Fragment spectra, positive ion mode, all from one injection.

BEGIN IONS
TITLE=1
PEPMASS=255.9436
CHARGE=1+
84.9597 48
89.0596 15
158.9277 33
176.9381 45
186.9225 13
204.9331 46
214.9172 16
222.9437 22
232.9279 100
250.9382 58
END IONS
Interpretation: Likely inorganic or metal-containing ion. (p = 0.80). Retention 278 s.

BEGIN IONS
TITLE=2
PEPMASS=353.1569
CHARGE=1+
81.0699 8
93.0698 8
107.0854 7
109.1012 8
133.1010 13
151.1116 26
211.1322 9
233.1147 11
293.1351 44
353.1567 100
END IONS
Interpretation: Neutral losses: C2H4O2 to 293.1351. By mass alone: 151.1116 C10H15O+, 109.1012 C8H13+, 107.0854 C8H11+, 93.0698 C7H9+, 81.0699 C6H9+. Formula: undetermined. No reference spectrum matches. Retention 278 s.

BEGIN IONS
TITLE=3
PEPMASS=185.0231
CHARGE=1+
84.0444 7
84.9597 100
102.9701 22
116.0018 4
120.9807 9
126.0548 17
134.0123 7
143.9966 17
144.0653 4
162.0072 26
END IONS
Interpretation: Reads as calcium adduct ion (CaC5H9N2O3+). (p = 0.93). Retention 278 s.

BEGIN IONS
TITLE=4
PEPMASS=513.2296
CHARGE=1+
81.0700 25 C6H9+
83.0492 64 C5H7O+
89.0597 26 C4H9O2+
131.0854 28 C10H11+
145.1010 32 C11H13+
147.1167 40 C11H15+
191.1429 34 C13H19O+
393.1877 29 C19H30NaO7+
453.2084 53 C21H34NaO9+
513.2288 100 C23H38NaO11+ precursor
END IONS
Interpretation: Likely formula C23H38O11 ([M+Na]+, ion C23H38NaO11+). This ion alone may not settle the call. (p = 0.78). Retention 279 s.

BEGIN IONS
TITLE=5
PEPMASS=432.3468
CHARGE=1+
84.0807 5 C5H10N+
89.0597 16
112.0756 18 C6H10NO+
133.0859 9
140.1069 8 C8H14NO+
162.1276 15 C11H16N+
396.3266 5 C27H42NO+
414.3364 98 C27H44NO2+
415.3395 16
432.3470 100 C27H46NO3+ precursor
END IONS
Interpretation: [M+H]+ of C27H45NO3; a weak lead is CC1CNC2C(C)C3C(CC4C5CCC6CC(O)CCC6(C)C5CCC43C)OC2(O)C1 or something close to it. Class: Steroids and steroid derivatives. (p = 0.50). Retention 279 s.
Candidates for C27H45NO3 [M+H]+, with the chance of each: CC1CNC2C(C)C3C(CC4C5CCC6CC(O)CCC6(C)C5CCC43C)OC2(O)C1: 0.35; CC1CNC2(CC1O)OC1CC3C4CCC5CC(O)CCC5(C)C4CCC3(C)C1C2C: 0.06; Peimine, CC1CCC2N(C1)CC1C3CC4C(CC(O)C5CC(O)CCC54C)C3CCC1C2(C)O: 0.03; something else: 0.56

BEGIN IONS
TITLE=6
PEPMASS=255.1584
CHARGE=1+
57.0703 9 C4H9+
109.1011 19 C8H13+
139.0752 13 C8H11O2+
149.1324 13 C11H17+
151.1481 12 C11H19+
167.1428 9 C11H19O+
195.1378 100 C12H19O2+
196.1412 7
232.9279 11
255.1584 8 C14H23O4+ precursor
END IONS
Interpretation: Likely formula C14H22O4 ([M+H]+, ion C14H23O4+). (p = 0.89). Retention 280 s.

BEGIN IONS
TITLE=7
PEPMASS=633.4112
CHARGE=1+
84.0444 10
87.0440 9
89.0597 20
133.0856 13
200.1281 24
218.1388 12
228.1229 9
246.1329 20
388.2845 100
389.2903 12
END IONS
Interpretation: By mass alone: 89.0597 C4H9O2+, 87.0440 C4H7O2+, 84.0444 C4H6NO+. Commonly read as 89.0597 (polyethylene glycol unit), though other structures fit. Tentative formulas, best first: C35H57N2O8+, score 0.22. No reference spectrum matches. Retention 281 s.

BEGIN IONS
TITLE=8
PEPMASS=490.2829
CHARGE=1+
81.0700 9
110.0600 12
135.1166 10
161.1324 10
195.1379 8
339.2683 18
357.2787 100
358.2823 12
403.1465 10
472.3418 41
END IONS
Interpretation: Ion formula C24H44NO7S+; adduct and structure open. Retention 281 s.

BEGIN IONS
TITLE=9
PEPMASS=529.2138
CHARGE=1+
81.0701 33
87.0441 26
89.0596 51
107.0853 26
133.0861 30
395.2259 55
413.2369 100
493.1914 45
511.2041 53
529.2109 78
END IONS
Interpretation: Neutral losses: H2O to 511.2041. By mass alone: 107.0853 C8H11+, 89.0596 C4H9O2+, 87.0441 C4H7O2+, 81.0701 C6H9+. Commonly read as 89.0596 (polyethylene glycol unit), though other structures fit. Formula: undetermined. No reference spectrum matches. Retention 282 s.

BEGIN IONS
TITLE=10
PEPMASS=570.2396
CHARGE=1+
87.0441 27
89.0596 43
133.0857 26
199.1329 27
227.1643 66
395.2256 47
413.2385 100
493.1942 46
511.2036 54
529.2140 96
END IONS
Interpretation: By mass alone: 89.0596 C4H9O2+, 87.0441 C4H7O2+. Commonly read as 89.0596 (polyethylene glycol unit), though other structures fit. Formula: undetermined. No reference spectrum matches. Retention 282 s.

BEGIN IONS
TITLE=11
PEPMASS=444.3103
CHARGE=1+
89.0597 4
122.0965 4 C8H12N+
134.0967 3 C9H12N+
143.1066 4 C8H15O2+
168.1019 9 C9H14NO2+
171.1376 3 C10H19O2+
180.1017 12 C10H14NO2+
375.1141 6
398.1317 2
444.3106 100 C27H42NO4+ precursor
END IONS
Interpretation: Tentative composition C27H42NO4+. (p = 0.63). Retention 284 s.

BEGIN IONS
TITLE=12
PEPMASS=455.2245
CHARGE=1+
71.0494 16 C4H7O+
85.0648 68 C5H9O+
91.0542 17 C7H7+
95.0855 20 C7H11+
105.0699 16 C8H9+
119.0854 19 C9H11+
133.1011 27
335.1819 22 C17H28NaO5+
395.2053 57 C21H31O7+
455.2224 100 C21H36NaO9+ precursor
END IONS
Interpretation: Likely formula C21H36O9 ([M+Na]+, ion C21H36NaO9+). (p = 0.78). Retention 284 s.

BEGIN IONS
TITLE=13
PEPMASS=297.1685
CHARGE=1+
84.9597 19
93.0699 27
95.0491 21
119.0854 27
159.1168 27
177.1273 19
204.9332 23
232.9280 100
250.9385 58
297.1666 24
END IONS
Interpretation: By mass alone: 159.1168 C12H15+, 119.0854 C9H11+, 95.0491 C6H7O+, 93.0699 C7H9+. Formula: undetermined. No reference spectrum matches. Retention 284 s.

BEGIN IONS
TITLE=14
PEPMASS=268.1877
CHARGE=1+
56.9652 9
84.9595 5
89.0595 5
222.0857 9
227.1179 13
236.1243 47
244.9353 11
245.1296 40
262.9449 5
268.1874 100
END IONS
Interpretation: Ion formula C13H27NNaO3+; adduct and structure open. This ion alone may not settle the call. Some main peaks are unassigned, so the spectrum may be mixed. Retention 284 s.

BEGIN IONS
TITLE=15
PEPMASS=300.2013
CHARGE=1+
67.0545 11 C5H7+
79.0544 9 C6H7+
81.0700 14 C6H9+
89.0597 100 C4H9O2+
93.0699 23 C7H9+
121.1012 14 C9H13+
133.0859 47
177.1123 15
236.9210 9
283.1746 38 C12H27O7+
END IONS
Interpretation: [M+NH4]+ of C12H26O7; best candidate, uncertain: Hexaethylene glycol, OCCOCCOCCOCCOCCOCCO. (p = 0.58). Retention 285 s.
Candidates for C12H26O7 [M+NH4]+, with the chance of each: Hexaethylene glycol, OCCOCCOCCOCCOCCOCCO: 0.58; something else: 0.42

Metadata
Species: Homo sapiens
Mass spectrometer: Q Exactive
Study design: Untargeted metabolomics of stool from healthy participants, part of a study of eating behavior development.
Extract: ethanol-water (9:1)
Clinical group: healthy
Method: C18 RP-UHPLC, Q Exactive, positive mode
Material: stool
Project: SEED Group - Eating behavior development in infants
Tags: Metabolomics
